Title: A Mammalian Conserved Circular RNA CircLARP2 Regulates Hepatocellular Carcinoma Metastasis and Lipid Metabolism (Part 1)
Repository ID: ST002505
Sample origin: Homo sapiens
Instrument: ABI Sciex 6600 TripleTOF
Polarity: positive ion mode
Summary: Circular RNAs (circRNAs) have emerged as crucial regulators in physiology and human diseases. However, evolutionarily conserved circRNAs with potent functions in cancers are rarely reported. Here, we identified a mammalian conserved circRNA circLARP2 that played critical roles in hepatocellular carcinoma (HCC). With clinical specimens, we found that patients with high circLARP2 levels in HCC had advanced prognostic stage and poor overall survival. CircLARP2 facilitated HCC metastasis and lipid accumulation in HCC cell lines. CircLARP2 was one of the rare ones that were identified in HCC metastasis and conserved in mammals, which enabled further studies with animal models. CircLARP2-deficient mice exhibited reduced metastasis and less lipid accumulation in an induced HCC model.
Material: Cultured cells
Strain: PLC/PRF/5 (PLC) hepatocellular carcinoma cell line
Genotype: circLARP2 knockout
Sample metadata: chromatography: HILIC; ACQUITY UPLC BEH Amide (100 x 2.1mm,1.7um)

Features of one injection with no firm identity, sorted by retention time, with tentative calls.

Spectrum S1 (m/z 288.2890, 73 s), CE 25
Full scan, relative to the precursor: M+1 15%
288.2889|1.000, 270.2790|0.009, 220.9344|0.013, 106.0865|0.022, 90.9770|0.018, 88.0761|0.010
Ion formula probably C17H38NO2+. (p = 0.77).
Assigned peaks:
288.2889 C17H38NO2+ precursor
270.2790 C17H36NO+ loss of H2O

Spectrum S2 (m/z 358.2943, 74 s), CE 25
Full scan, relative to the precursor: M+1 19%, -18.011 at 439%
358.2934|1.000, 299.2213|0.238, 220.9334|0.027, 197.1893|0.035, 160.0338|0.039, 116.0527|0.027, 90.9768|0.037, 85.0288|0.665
Formula candidates: C20H40NO4+ (score 0.82, explains 39%). Under C20H40NO4+: fragment formulas: 299.2213 C17H31O4+, 197.1893 C13H25O+, 85.0288 C4H5O2+. Mass differences fit C3H9N to 299.2213.

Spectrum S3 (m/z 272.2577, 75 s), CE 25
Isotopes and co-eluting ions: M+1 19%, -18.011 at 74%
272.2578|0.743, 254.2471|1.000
Composition C16H34NO2+; not identified further.

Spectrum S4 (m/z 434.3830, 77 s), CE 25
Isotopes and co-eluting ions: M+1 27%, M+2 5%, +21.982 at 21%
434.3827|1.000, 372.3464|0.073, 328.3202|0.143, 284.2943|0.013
Ion C24H52NO5+, likely [M+H]+ of C24H51NO5; structure open.

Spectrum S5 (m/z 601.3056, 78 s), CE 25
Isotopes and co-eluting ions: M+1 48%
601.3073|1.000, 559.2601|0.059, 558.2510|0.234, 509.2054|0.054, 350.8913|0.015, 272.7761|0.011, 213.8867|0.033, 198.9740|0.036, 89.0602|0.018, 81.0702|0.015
Mass differences fit C3H6 to 559.2601. By mass alone: 89.0602 C4H9O2+, 81.0702 C6H9+.

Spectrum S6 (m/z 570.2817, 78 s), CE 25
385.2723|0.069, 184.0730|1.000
Formula candidates: C33H41NNaO6+ (score 0.08, explains 76%). The spectrum may be mixed.

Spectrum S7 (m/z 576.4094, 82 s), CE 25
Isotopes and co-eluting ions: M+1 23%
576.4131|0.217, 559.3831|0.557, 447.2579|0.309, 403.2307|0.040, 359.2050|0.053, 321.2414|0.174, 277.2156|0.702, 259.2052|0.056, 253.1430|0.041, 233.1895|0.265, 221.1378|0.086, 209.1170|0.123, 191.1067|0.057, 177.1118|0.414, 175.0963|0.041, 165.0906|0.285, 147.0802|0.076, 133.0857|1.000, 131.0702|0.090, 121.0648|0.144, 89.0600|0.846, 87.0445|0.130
[M+NH4]+ of C30H54O9; best candidate, uncertain: Anapoe-X-114, CC(C)(C)CC(C)(C)c1ccc(OCCOCCOCCOCCOCCOCCOCCOCCO)cc1. (p = 0.53).
Assigned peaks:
576.4131 C30H58NO9+ precursor
559.3831 C30H55O9+ loss of NH3
447.2579 C22H39O9+
277.2156 C18H29O2+
259.2052 C18H27O+
253.1430 C14H21O4+
233.1895 C16H25O+
221.1378 C10H21O5+
209.1170 C12H17O3+
191.1067 C12H15O2+
177.1118 C8H17O4+
175.0963 C8H15O4+
165.0906 C10H13O2+
147.0802 C10H11O+
133.0857 C6H13O3+
131.0702 C6H11O3+
121.0648 C8H9O+
89.0600 C4H9O2+
87.0445 C4H7O2+
Possible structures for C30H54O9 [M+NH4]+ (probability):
Anapoe-X-114, CC(C)(C)CC(C)(C)c1ccc(OCCOCCOCCOCCOCCOCCOCCOCCO)cc1: 0.53
CCCCCCCCc1ccc(OCCOCCOCCOCCOCCOCCOCCOCCO)cc1: 0.11
something else: 0.36

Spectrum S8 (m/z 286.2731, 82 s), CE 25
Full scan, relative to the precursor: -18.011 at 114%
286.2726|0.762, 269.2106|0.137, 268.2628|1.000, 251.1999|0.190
Composition C17H36NO2+; not identified further.

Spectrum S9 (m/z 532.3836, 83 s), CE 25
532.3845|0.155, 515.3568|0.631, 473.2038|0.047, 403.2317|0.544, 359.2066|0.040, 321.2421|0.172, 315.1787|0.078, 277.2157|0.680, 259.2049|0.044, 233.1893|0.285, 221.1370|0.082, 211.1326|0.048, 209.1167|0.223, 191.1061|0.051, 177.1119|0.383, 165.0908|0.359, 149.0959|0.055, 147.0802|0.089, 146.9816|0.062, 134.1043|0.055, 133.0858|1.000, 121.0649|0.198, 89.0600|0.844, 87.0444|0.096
Likely CC(C)(C)CC(C)(C)c1ccc(OCCOCCOCCOCCOCCOCCOCCO)cc1 (C28H50O8, [M+NH4]+). (p = 0.78).
Assigned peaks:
532.3845 C28H54NO8+ precursor
515.3568 C28H51O8+ loss of NH3
403.2317 C20H35O8+ (*c1ccc(OCCOCCOCCOCCOCCOCCOCCO)cc1)
359.2066 C18H31O7+
277.2157 C18H29O2+ (*CCOCCOc1ccc(C(C)(C)CC(C)(C)C)cc1)
233.1893 C16H25O+ (*CCOc1ccc(C(C)(C)CC(C)(C)C)cc1)
211.1326 C12H19O3+
209.1167 C12H17O3+
191.1061 C12H15O2+
165.0908 C10H13O2+
149.0959 C10H13O+
147.0802 C10H11O+
121.0649 C8H9O+
87.0444 C4H7O2+
Possible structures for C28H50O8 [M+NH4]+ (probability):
CC(C)(C)CC(C)(C)c1ccc(OCCOCCOCCOCCOCCOCCOCCO)cc1: 0.78
something else: 0.22

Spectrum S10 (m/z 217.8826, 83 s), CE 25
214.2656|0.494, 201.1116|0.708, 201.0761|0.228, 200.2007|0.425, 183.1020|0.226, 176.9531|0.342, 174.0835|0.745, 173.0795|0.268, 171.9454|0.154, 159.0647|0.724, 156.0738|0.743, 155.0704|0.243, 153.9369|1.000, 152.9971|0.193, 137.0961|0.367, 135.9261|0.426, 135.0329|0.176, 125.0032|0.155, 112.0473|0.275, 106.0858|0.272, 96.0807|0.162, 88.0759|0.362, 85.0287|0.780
Unassigned.

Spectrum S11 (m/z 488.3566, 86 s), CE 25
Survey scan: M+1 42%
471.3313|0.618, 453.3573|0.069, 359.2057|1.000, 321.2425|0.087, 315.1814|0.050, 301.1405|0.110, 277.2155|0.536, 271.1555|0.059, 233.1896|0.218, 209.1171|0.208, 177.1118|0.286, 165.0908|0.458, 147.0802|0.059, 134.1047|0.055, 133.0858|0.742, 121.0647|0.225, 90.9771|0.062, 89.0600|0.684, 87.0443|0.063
Likely CC(C)(C)CC(C)(C)c1ccc(OCCOCCOCCOCCOCCOCCO)cc1 (C26H46O7, [M+NH4]+). (p = 0.77).
Assigned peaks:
471.3313 C26H47O7+ loss of NH3
359.2057 C18H31O7+ (*c1ccc(OCCOCCOCCOCCOCCOCCO)cc1)
315.1814 C16H27O6+
233.1896 C16H25O+ (*CCOc1ccc(C(C)(C)CC(C)(C)C)cc1)
209.1171 C12H17O3+
165.0908 C10H13O2+
147.0802 C10H11O+
121.0647 C8H9O+
87.0443 C4H7O2+
Possible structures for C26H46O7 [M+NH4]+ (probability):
CC(C)(C)CC(C)(C)c1ccc(OCCOCCOCCOCCOCCOCCO)cc1: 0.77
something else: 0.23

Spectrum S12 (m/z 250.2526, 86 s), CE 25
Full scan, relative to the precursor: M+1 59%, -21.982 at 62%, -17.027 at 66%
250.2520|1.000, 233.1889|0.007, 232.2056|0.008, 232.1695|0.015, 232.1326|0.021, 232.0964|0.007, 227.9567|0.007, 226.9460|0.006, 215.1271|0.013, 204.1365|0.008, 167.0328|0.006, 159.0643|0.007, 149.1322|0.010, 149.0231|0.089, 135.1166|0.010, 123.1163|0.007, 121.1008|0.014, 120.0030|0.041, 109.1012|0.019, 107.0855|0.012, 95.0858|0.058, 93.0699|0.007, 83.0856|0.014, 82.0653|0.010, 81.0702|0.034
By mass alone: 149.1322 C11H17+, 135.1166 C10H15+, 121.1008 C9H13+, 109.1012 C8H13+, 107.0855 C8H11+, 95.0858 C7H11+, 93.0699 C7H9+, 83.0856 C6H11+, 82.0653 C5H8N+, 81.0702 C6H9+.

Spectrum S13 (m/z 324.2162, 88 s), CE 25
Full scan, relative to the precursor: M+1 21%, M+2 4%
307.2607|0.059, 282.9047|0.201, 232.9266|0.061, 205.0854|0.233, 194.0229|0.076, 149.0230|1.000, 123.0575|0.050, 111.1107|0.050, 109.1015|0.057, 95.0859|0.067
Ion C18H30NO4+, likely [M+NH4]+ of C18H26O4; structure open. Class: Benzene and substituted derivatives. (p = 0.93).
Assigned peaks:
149.0230 C8H5O3+
109.1015 C8H13+
95.0859 C7H11+
Possible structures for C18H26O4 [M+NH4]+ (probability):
1-O-butyl 2-O-hexyl benzene-1,2-dicarboxylate, CCCCCCOC(=O)c1ccccc1C(=O)OCCCC: 0.12
something else: 0.88

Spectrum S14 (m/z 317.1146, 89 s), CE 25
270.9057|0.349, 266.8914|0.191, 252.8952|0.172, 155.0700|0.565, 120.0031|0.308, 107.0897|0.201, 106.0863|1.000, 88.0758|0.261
Composition C16H22KO4+; not identified further. This ion alone may not settle the call. The spectrum may be mixed.

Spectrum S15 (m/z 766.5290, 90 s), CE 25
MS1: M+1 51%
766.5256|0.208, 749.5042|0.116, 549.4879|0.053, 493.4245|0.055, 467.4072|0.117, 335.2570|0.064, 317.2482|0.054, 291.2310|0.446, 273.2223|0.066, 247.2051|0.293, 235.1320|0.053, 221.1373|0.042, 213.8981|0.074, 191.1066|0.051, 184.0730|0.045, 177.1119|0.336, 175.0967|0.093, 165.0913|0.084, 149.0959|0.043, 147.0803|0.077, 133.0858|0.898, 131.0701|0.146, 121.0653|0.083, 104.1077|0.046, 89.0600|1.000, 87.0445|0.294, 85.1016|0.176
[M+NH4]+ of C39H72O13; a weak lead is CCCCCCCCCc1ccc(OCCOCCOCCOCCOCCOCCOCCOCCOCCOCCOCCOCCO)cc1 or something close to it. (p = 0.52).
Assigned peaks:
766.5256 C39H76NO13+ precursor
749.5042 C39H73O13+ loss of NH3
549.4879 C35H65O4+
493.4245 C31H57O4+
317.2482 C21H33O2+
273.2223 C19H29O+
247.2051 C17H27O+
191.1066 C12H15O2+
177.1119 C8H17O4+
175.0967 C8H15O4+
165.0913 C10H13O2+
149.0959 C10H13O+
147.0803 C10H11O+
133.0858 C6H13O3+
131.0701 C6H11O3+
121.0653 C8H9O+
89.0600 C4H9O2+
87.0445 C4H7O2+
85.1016 C6H13+
Possible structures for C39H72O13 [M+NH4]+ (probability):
CCCCCCCCCc1ccc(OCCOCCOCCOCCOCCOCCOCCOCCOCCOCCOCCOCCO)cc1: 0.33
CCCCCCC(C)(C)c1ccc(OCCOCCOCCOCCOCCOCCOCCOCCOCCOCCOCCOCCO)cc1: 0.04
something else: 0.63

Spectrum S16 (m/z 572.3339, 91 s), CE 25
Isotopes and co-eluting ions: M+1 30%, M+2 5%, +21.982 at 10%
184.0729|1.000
Ion formula probably C29H51NO8P+.
Assigned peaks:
184.0729 C5H15NO4P+

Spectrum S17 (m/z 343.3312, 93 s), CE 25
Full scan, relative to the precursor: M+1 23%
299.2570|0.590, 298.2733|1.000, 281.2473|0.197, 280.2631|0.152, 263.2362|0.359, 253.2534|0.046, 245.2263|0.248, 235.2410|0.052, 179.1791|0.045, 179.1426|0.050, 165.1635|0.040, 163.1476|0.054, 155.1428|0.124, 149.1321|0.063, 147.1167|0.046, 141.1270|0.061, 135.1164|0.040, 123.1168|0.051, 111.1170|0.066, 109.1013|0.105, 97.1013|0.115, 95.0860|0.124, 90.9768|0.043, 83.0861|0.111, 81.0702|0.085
Mass differences fit C2H7N to 298.2733. By mass alone: 155.1428 C10H19O+, 123.1168 C9H15+, 111.1170 C8H15+, 109.1013 C8H13+, 97.1013 C7H13+, 95.0860 C7H11+, 83.0861 C6H11+, 81.0702 C6H9+.

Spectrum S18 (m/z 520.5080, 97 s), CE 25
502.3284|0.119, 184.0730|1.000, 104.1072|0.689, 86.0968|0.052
By mass alone: 104.1072 C5H14NO+, 86.0968 C5H12N+. The spectrum may be mixed.

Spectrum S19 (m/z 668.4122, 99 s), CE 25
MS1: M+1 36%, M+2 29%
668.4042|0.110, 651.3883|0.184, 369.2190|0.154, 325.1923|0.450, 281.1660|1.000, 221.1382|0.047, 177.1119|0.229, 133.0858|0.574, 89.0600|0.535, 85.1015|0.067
Formula candidates: C32H63NO11P+ (score 0.88, explains 83%). Under C32H63NO11P+: main product ions: 651.3883 C32H60O11P+, 325.1923 C18H30O3P+, 221.1382 C10H21O5+, 177.1119 C8H17O4+, 133.0858 C6H13O3+, 89.0600 C4H9O2+, 85.1015 C6H13+. Mass differences fit NH3 to 651.3883.
